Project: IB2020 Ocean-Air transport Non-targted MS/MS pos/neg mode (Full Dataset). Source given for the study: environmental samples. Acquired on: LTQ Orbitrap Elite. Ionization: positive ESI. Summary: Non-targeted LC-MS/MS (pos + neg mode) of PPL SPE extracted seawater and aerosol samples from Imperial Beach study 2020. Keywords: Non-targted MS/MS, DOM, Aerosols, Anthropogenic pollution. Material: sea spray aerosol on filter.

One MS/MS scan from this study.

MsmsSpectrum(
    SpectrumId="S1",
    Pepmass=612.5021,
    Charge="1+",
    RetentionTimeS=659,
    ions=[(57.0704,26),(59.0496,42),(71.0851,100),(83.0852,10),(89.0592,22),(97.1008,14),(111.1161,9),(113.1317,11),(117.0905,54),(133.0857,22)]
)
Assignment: Tentatively CCCCCCCCCCCCOCC(C)OCC(C)OCC(C)OCC(C)OCCOCCOCCOCCO or a related isomer (C32H66O9, [M+NH4]+). (p = 0.52).
Chance of each structure for C32H66O9 [M+NH4]+: CCCCCCCCOCC(C)OCC(C)OCC(C)OCC(C)OCC(C)OCC(C)OCC(C)OCC(C)O (in silico), p=0.11; CCCCCCCCCCCCOCC(C)OCC(C)OCC(C)OCC(C)OCCOCCOCCOCCO, p=0.03; not listed, p=0.86
Peak formulas, by exact mass: 117.0905 C6H13O2+; 113.1317 C8H17+; 111.1161 C8H15+; 97.1008 C7H13+; 83.0852 C6H11+; 71.0851 C5H11+; 59.0496 C3H7O+; 57.0704 C4H9+
